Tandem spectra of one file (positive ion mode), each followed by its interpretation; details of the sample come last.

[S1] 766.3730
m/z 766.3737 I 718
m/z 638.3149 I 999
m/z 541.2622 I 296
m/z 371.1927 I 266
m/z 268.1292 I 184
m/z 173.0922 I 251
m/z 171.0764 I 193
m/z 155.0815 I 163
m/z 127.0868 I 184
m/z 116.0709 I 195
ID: Best ion formula, uncertain: C33H52N9O12+. Elutes at 1.4 min.
Assigned peaks: 116.0709 C5H10NO2+; 127.0868 C6H11N2O+; 155.0815 C7H11N2O2+; 171.0764 C7H11N2O3+; 173.0922 C7H13N2O3+; 268.1292 C12H18N3O4+; 541.2622 C23H37N6O9+; 766.3737 C33H52N9O12+ precursor

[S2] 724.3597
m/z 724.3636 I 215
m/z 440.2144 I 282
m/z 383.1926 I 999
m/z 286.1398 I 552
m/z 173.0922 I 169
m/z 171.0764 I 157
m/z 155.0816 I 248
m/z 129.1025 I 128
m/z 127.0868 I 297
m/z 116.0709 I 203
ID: Best ion formula, uncertain: C31H50N9O11+. Elutes at 1.6 min.
Assigned peaks: 116.0709 C5H10NO2+; 127.0868 C6H11N2O+; 129.1025 C6H13N2O+; 155.0816 C7H11N2O2+; 171.0764 C7H11N2O3+; 173.0922 C7H13N2O3+; 286.1398 C12H20N3O5+; 724.3636 C31H50N9O11+ precursor

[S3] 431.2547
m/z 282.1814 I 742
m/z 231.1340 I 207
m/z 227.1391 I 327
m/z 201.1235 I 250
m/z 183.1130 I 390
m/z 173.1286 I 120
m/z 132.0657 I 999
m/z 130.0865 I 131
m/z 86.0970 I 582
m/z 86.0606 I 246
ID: By mass alone: 173.1286 C8H17N2O2+, 132.0657 C5H10NO3+, 130.0865 C6H12NO2+, 86.0970 C5H12N+, 86.0606 C4H8NO+. Commonly read as 86.0970 (leucine or isoleucine immonium), though other structures fit. Elutes at 1.3 min.

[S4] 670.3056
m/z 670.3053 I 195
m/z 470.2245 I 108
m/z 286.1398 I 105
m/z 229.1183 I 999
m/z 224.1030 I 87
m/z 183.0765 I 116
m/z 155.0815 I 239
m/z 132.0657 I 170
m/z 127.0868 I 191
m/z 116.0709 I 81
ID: By mass alone: 155.0815 C7H11N2O2+, 132.0657 C5H10NO3+, 127.0868 C6H11N2O+, 116.0709 C5H10NO2+. Formula candidates: C28H44N7O12+ 0.09. Elutes at 1.2 min.

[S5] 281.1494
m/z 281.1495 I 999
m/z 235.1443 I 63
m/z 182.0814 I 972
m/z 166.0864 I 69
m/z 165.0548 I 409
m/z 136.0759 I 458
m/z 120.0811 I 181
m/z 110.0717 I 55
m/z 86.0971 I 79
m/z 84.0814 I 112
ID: Likely formula C14H20N2O4 ([M+H]+, ion C14H21N2O4+). Elutes at 1.5 min.
Assigned peaks: 84.0814 C5H10N+ (C9H11NO4 lost); 86.0971 C5H12N+ (C9H9NO4 lost); 120.0811 C8H10N+ (C6H11NO4 lost); 136.0759 C8H10NO+ (C6H11NO3 lost); 165.0548 C9H9O3+ (C5H12N2O lost); 166.0864 C9H12NO2+ (C5H9NO2 lost); 182.0814 C9H12NO3+ (C5H9NO lost); 235.1443 C13H19N2O2+ (CH2O2 lost); 281.1495 C14H21N2O4+ precursor
Chance of each structure for C14H20N2O4 [M+H]+: 13% Val-Tyr, CC(C)C(N)C(=O)NC(Cc1ccc(O)cc1)C(=O)O; 9% 2-(5-aminopentanoylamino)-3-(4-hydroxyphenyl)propanoic acid, NCCCCC(=O)NC(Cc1ccc(O)cc1)C(=O)O; 6% Tyrosyl-Valine, CC(C)C(NC(=O)C(N)Cc1ccc(O)cc1)C(=O)O; 72% not listed

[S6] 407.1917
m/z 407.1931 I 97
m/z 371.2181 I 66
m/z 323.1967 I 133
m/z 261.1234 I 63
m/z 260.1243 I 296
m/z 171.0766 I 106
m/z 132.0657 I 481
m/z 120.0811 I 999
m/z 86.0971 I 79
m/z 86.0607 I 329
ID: Likely formula C19H26N4O6 ([M+H]+, ion C19H27N4O6+). Elutes at 1.4 min.
Assigned peaks: 86.0607 C4H8NO+; 86.0971 C5H12N+; 120.0811 C8H10N+; 132.0657 C5H10NO3+; 171.0766 C7H11N2O3+; 260.1243 C10H18N3O5+ (C9H9NO lost); 261.1234 C14H17N2O3+ (C5H10N2O3 lost); 323.1967 C17H27N2O4+ (C2N2O2 lost); 407.1931 C19H27N4O6+ precursor

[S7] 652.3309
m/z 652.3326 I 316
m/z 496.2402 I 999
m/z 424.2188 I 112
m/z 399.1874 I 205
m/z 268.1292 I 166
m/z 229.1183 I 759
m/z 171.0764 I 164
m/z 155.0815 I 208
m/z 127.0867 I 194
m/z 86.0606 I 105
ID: Likely formula C29H45N7O10 ([M+H]+, ion C29H46N7O10+). Elutes at 1.4 min.
Assigned peaks: 86.0606 C4H8NO+; 127.0867 C6H11N2O+; 155.0815 C7H11N2O2+; 171.0764 C7H11N2O3+; 229.1183 C10H17N2O4+; 268.1292 C12H18N3O4+; 399.1874 C17H27N4O7+; 496.2402 C22H34N5O8+ (C7H12N2O2 lost); 652.3326 C29H46N7O10+ precursor

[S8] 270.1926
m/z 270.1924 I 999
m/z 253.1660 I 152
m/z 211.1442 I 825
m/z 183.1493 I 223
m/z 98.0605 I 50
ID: [M+H]+ of C12H23N5O2; a weak lead is cyclo(L-Leu-Arg), CC(C)CC1NC(=O)C(CCCNC(=N)N)NC1=O or something close to it. Elutes at 1.3 min.
Assigned peaks: 98.0605 C5H8NO+ (C7H16N4O lost); 183.1493 C10H19N2O+ (C2H5N3O lost); 211.1442 C11H19N2O2+ (CH5N3 lost); 253.1660 C12H21N4O2+ (NH3 lost); 270.1924 C12H24N5O2+ precursor
Chance of each structure for C12H23N5O2 [M+H]+: 36% cyclo(L-Leu-Arg), CC(C)CC1NC(=O)C(CCCNC(=N)N)NC1=O; 8% CCC(C)C1NC(=O)C(CCCNC(=N)N)NC1=O (in silico); 56% not listed

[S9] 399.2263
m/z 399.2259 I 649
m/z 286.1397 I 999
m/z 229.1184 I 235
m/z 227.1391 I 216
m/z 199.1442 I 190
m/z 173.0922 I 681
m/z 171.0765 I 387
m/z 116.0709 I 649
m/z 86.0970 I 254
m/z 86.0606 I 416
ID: Best ion formula, uncertain: C18H31N4O6+. Elutes at 1.5 min.
Assigned peaks: 86.0606 C4H8NO+; 86.0970 C5H12N+; 116.0709 C5H10NO2+; 171.0765 C7H11N2O3+; 173.0922 C7H13N2O3+; 199.1442 C10H19N2O2+; 227.1391 C11H19N2O3+ (C7H12N2O3 lost); 229.1184 C10H17N2O4+ (C8H14N2O2 lost); 286.1397 C12H20N3O5+ (C6H11NO lost); 399.2259 C18H31N4O6+ precursor

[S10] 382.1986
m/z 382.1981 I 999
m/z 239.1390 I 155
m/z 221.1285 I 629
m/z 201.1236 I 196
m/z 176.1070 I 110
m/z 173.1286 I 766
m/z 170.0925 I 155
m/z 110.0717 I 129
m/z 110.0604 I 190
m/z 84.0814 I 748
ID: Formula candidates: C18H28N3O6+ 0.56. If right, neutral C18H27N3O6, [M+H]+. If C18H28N3O6+: fragment formulas: 239.1390 C12H19N2O3+, 221.1285 C12H17N2O2+, 201.1236 C9H17N2O3+, 176.1070 C11H14NO+, 173.1286 C8H17N2O2+, 170.0925 C7H12N3O2+, 110.0717 C5H8N3+, 110.0604 C6H8NO+, 84.0814 C5H10N+. Elutes at 1.3 min.

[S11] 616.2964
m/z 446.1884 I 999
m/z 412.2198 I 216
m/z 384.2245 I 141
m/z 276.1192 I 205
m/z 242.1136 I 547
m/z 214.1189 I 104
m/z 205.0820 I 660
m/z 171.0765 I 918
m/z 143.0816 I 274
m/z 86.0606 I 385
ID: By mass alone: 171.0765 C7H11N2O3+, 143.0816 C6H11N2O2+, 86.0606 C4H8NO+. Elutes at 1.5 min.

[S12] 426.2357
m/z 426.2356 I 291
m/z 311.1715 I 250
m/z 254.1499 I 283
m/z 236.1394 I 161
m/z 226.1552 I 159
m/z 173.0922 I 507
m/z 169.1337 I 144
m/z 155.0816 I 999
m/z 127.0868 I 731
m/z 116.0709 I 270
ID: Likely CC(C)C(NC(=O)C1CCCN1C(=O)CN)C(=O)NCC(=O)N1CCCC1C(=O)O or a close isomer (C19H31N5O6, [M+H]+). Elutes at 1.3 min.
Assigned peaks: 116.0709 C5H10NO2+; 127.0868 C6H11N2O+; 155.0816 C7H11N2O2+; 169.1337 C9H17N2O+; 173.0922 C7H13N2O3+; 226.1552 C11H20N3O2+; 236.1394 C12H18N3O2+ (C7H14N2O4 lost); 254.1499 C12H20N3O3+ (C7H12N2O3 lost); 311.1715 C14H23N4O4+ (C5H9NO2 lost); 426.2356 C19H32N5O6+ precursor
Chance of each structure for C19H31N5O6 [M+H]+: 74% CC(C)C(NC(=O)C1CCCN1C(=O)CN)C(=O)NCC(=O)N1CCCC1C(=O)O; 26% not listed

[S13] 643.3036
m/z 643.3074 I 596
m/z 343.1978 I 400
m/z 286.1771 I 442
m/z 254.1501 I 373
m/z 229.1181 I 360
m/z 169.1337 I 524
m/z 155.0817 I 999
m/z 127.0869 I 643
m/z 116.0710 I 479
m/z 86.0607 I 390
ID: Best ion formula, uncertain: C26H43N8O11+. Another ion of the same compound would help confirm this. Elutes at 1.4 min.
Assigned peaks: 86.0607 C4H8NO+; 116.0710 C5H10NO2+; 127.0869 C6H11N2O+; 155.0817 C7H11N2O2+; 169.1337 C9H17N2O+; 229.1181 C10H17N2O4+; 254.1501 C12H20N3O3+; 643.3074 C26H43N8O11+ precursor

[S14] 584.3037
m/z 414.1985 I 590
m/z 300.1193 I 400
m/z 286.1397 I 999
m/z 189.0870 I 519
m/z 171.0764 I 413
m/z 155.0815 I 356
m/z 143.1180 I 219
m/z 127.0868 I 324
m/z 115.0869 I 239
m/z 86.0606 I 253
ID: Best ion formula, uncertain: C25H42N7O9+. Elutes at 1.3 min.
Assigned peaks: 86.0606 C4H8NO+; 115.0869 C5H11N2O+; 127.0868 C6H11N2O+; 143.1180 C7H15N2O+; 155.0815 C7H11N2O2+; 171.0764 C7H11N2O3+; 189.0870 C7H13N2O4+; 286.1397 C12H20N3O5+; 300.1193 C12H18N3O6+; 414.1985 C17H28N5O7+ (C8H14N2O2 lost)

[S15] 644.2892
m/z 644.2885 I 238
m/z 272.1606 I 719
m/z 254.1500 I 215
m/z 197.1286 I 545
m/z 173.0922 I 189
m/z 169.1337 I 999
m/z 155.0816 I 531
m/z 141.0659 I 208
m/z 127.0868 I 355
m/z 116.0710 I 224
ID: By mass alone: 173.0922 C7H13N2O3+, 169.1337 C9H17N2O+, 155.0816 C7H11N2O2+, 141.0659 C6H9N2O2+, 127.0868 C6H11N2O+, 116.0710 C5H10NO2+. Formula candidates: C25H46N3O16+ 0.13. Elutes at 1.5 min.

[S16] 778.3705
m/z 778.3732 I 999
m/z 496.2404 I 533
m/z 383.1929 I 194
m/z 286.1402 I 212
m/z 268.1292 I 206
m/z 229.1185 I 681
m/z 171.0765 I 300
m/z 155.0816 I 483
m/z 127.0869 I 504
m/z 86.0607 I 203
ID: Likely formula C34H51N9O12 ([M+H]+, ion C34H52N9O12+). Elutes at 1.3 min.
Assigned peaks: 86.0607 C4H8NO+; 127.0869 C6H11N2O+; 155.0816 C7H11N2O2+; 171.0765 C7H11N2O3+; 229.1185 C10H17N2O4+; 268.1292 C12H18N3O4+; 778.3732 C34H52N9O12+ precursor

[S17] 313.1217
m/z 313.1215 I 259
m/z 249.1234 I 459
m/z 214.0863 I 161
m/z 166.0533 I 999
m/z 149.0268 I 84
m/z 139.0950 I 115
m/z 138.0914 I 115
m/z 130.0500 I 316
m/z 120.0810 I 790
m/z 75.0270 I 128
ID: [M+H]+ of C14H20N2O4S; a weak lead is CS(=O)CCC(NC(=O)C(N)Cc1ccccc1)C(=O)O or something close to it. Elutes at 1.2 min.
Assigned peaks: 75.0270 C3H7S+; 120.0810 C8H10N+ (C6H11NO4S lost); 130.0500 C5H8NO3+ (C9H13NOS lost); 138.0914 C8H12NO+ (C6H9NO3S lost); 149.0268 C5H9O3S+ (C9H12N2O lost); 166.0533 C5H12NO3S+ (C9H9NO lost); 214.0863 C13H12NO2+ (CH9NO2S lost); 249.1234 C13H17N2O3+ (CH4OS lost); 313.1215 C14H21N2O4S+ precursor
Chance of each structure for C14H20N2O4S [M+H]+: 68% CS(=O)CCC(NC(=O)C(N)Cc1ccccc1)C(=O)O; 32% not listed

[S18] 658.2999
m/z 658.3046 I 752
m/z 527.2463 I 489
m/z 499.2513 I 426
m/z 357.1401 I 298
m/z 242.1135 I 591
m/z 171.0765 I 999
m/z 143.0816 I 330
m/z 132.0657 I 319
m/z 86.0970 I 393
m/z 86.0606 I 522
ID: By mass alone: 171.0765 C7H11N2O3+, 143.0816 C6H11N2O2+, 132.0657 C5H10NO3+, 86.0970 C5H12N+, 86.0606 C4H8NO+. Commonly read as 86.0970 (leucine or isoleucine immonium), though other structures fit. Elutes at 1.6 min.

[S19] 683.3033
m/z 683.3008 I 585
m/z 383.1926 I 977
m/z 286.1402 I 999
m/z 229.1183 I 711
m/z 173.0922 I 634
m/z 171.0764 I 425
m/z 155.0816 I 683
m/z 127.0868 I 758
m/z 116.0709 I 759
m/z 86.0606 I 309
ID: By mass alone: 173.0922 C7H13N2O3+, 171.0764 C7H11N2O3+, 155.0816 C7H11N2O2+, 127.0868 C6H11N2O+, 116.0709 C5H10NO2+, 86.0606 C4H8NO+. Elutes at 1.2 min.

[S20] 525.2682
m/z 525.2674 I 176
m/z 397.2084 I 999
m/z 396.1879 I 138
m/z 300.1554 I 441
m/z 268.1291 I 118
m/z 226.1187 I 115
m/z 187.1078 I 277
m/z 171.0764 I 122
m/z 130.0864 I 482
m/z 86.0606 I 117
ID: By mass alone: 171.0764 C7H11N2O3+, 130.0864 C6H12NO2+, 86.0606 C4H8NO+. Formula candidates: C23H37N6O8+ 0.10. Elutes at 1.3 min.

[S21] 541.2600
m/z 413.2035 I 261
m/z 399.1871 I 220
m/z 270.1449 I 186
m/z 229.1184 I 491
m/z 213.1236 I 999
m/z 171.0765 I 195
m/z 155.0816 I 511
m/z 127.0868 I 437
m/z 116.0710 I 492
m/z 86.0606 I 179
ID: By mass alone: 171.0765 C7H11N2O3+, 155.0816 C7H11N2O2+, 127.0868 C6H11N2O+, 116.0710 C5H10NO2+, 86.0606 C4H8NO+. Elutes at 1.5 min.

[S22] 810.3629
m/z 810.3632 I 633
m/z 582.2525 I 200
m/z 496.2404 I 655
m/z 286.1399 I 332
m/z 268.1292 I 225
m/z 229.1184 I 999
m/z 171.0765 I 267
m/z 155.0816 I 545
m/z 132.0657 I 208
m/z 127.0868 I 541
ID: Best ion formula, uncertain: C34H52N9O14+. Elutes at 1.3 min.
Assigned peaks: 127.0868 C6H11N2O+; 132.0657 C5H10NO3+; 155.0816 C7H11N2O2+; 171.0765 C7H11N2O3+; 229.1184 C10H17N2O4+; 268.1292 C12H18N3O4+; 286.1399 C12H20N3O5+; 810.3632 C34H52N9O14+ precursor

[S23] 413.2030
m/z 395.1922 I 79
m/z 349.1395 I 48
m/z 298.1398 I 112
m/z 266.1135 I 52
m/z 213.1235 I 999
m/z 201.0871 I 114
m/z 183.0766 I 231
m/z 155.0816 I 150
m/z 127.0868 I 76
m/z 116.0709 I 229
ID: Best ion formula, uncertain: C18H29N4O7+. Another ion of the same compound would help confirm this. Elutes at 1.2 min.
Assigned peaks: 116.0709 C5H10NO2+; 127.0868 C6H11N2O+; 155.0816 C7H11N2O2+; 183.0766 C8H11N2O3+; 201.0871 C8H13N2O4+; 213.1235 C10H17N2O3+; 266.1135 C12H16N3O4+ (C6H13NO3 lost); 298.1398 C13H20N3O5+ (C5H9NO2 lost); 349.1395 C17H21N2O6+ (CH8N2O lost); 395.1922 C18H27N4O6+ (H2O lost)

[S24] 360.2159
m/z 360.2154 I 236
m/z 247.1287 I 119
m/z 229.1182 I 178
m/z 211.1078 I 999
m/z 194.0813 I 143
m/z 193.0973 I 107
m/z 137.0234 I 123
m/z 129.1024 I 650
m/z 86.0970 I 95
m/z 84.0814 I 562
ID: Likely formula C16H29N3O6 ([M+H]+, ion C16H30N3O6+). Elutes at 1.5 min.
Assigned peaks: 84.0814 C5H10N+; 86.0970 C5H12N+; 129.1024 C6H13N2O+; 137.0234 C7H5O3+; 193.0973 C10H13N2O2+ (C6H17NO4 lost); 194.0813 C10H12NO3+ (C6H18N2O3 lost); 211.1078 C10H15N2O3+ (C6H15NO3 lost); 229.1182 C10H17N2O4+ (C6H13NO2 lost); 247.1287 C10H19N2O5+ (C6H11NO lost); 360.2154 C16H30N3O6+ precursor

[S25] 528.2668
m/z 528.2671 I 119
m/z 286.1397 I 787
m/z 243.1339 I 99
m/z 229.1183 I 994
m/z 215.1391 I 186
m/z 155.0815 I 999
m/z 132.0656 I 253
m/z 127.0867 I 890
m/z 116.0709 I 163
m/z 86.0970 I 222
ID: By mass alone: 155.0815 C7H11N2O2+, 132.0656 C5H10NO3+, 127.0867 C6H11N2O+, 116.0709 C5H10NO2+, 86.0970 C5H12N+. Commonly read as 86.0970 (leucine or isoleucine immonium), though other structures fit. Formula candidates: C23H38N5O9+ 0.28. Elutes at 1.2 min.

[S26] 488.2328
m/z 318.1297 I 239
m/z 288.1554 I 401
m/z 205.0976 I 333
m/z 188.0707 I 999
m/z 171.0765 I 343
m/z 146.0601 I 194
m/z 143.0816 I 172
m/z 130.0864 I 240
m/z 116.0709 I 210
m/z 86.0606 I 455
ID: Best ion formula, uncertain: C20H34N5O9+. Elutes at 1.5 min.
Assigned peaks: 86.0606 C4H8NO+; 116.0709 C5H10NO2+; 130.0864 C6H12NO2+; 143.0816 C6H11N2O2+; 146.0601 C9H8NO+; 171.0765 C7H11N2O3+; 188.0707 C11H10NO2+; 205.0976 C11H13N2O2+; 288.1554 C12H22N3O5+; 318.1297 C12H20N3O7+ (C8H14N2O2 lost)

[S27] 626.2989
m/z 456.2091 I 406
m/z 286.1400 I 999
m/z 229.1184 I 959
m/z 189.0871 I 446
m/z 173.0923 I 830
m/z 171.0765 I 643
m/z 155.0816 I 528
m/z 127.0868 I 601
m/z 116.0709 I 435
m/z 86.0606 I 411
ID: By mass alone: 173.0923 C7H13N2O3+, 171.0765 C7H11N2O3+, 155.0816 C7H11N2O2+, 127.0868 C6H11N2O+, 116.0709 C5H10NO2+, 86.0606 C4H8NO+. Elutes at 1.2 min.

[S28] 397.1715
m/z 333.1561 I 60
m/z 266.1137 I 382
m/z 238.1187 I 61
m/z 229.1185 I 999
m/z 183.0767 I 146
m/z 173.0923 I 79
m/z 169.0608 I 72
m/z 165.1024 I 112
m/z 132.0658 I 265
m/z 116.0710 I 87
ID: Best ion formula, uncertain: C17H25N4O7+. Another ion of the same compound would help confirm this. Elutes at 1.3 min.
Assigned peaks: 116.0710 C5H10NO2+; 132.0658 C5H10NO3+; 165.1024 C9H13N2O+; 169.0608 C7H9N2O3+; 173.0923 C7H13N2O3+; 183.0767 C8H11N2O3+; 229.1185 C10H17N2O4+ (C7H8N2O3 lost); 238.1187 C11H16N3O3+ (C6H9NO4 lost); 266.1137 C12H16N3O4+ (C5H9NO3 lost); 333.1561 C16H21N4O4+ (CH2O2 + H2O lost)

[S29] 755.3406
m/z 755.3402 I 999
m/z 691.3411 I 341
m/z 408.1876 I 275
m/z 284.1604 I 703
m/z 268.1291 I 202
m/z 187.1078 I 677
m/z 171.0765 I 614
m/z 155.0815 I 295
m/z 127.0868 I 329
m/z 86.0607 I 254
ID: By mass alone: 171.0765 C7H11N2O3+, 155.0815 C7H11N2O2+, 127.0868 C6H11N2O+, 86.0607 C4H8NO+. Elutes at 1.5 min.

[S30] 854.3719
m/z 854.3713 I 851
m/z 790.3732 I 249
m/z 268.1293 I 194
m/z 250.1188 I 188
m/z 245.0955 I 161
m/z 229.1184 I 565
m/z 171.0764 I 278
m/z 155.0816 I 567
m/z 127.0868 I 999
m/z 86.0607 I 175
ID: [M+H]+ of C36H55N9O13S; a weak lead is CSCCC(NC(=O)C1CC(O)CN1C(=O)CNC(=O)C1CCCN1C(=O)C1CC(O)CN1)C(=O)NCC(=O)N1CC(O)CC1C(=O)N1CCCC1C(=O)NCC(=O)O or something close to it. Elutes at 1.2 min.
Assigned peaks: 86.0607 C4H8NO+; 127.0868 C6H11N2O+; 155.0816 C7H11N2O2+; 171.0764 C7H11N2O3+; 790.3732 C35H52N9O12+ (CH4OS lost); 854.3713 C36H56N9O13S+ precursor

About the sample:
Source: Alteromonas
MS platform: Q Exactive
Sample metadata: extract: PPL SPE, acidified to pH 2; medium: iron-supplemented medium; genotype: wild type; method: native ESI with post-column iron addition
Title: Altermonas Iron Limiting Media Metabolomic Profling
Keywords: Altermonas, Petrobactin, Siderophores, Metabolomics
MassIVE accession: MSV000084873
